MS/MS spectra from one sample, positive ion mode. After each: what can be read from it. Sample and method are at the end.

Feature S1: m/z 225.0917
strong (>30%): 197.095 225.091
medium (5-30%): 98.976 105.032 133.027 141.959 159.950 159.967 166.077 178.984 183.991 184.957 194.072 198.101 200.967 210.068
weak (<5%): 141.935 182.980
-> Tentative composition C15H13O2+. Eluted at 312 s.
Peak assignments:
  m/z 105.032 C7H5O+ (C8H8O lost)
  m/z 133.027 C8H5O2+ (C7H8 lost)
  m/z 166.077 C13H10+•
  m/z 194.072 C14H10O+•
  m/z 197.095 C14H13O+ (CO lost)
  m/z 210.068 C14H10O2+•
  m/z 225.091 precursor
Ranked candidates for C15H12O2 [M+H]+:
  1-methyl-4a,9a-dihydroanthracene-9,10-dione, CC1=CC=CC2C(=O)c3ccccc3C(=O)C12 0.13
  none of these 0.87

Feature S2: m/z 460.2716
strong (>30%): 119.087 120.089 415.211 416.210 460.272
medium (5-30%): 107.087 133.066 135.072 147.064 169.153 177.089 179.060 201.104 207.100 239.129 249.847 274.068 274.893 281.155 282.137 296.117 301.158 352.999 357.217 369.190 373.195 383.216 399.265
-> Likely formula C27H33N5O2 ([M+H]+, ion C27H34N5O2+). Eluted at 312 s.
Peak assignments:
  m/z 177.089 C9H11N3O+•
  m/z 179.060 C12H7N2+
  m/z 207.100 C10H13N3O2+•
  m/z 239.129 C14H15N4+
  m/z 281.155 C19H21O2+ (C8H13N5 lost)
  m/z 301.158 C22H21O+ (C5H13N5O lost)
  m/z 415.211 C25H27N4O2+ (C2H7N lost)
  m/z 416.210 C24H26N5O2+ (C3H8 lost)
  m/z 460.272 precursor

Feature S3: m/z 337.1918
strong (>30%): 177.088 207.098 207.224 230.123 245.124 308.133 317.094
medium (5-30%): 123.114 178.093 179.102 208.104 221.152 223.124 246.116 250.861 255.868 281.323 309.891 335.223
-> Tentative composition C21H25N2O2+. Much of the strong signal is not assigned to this ion. Eluted at 313 s.

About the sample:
Organism: Homo sapiens
MS platform: maXis
Material: saliva
Clinical group: severe dental caries
Extract: methanol-water (4:1)
Method: C18 reverse phase, ESI positive, maXis
Dentition stage: Mixed
Dataset: Children Saliva
MassIVE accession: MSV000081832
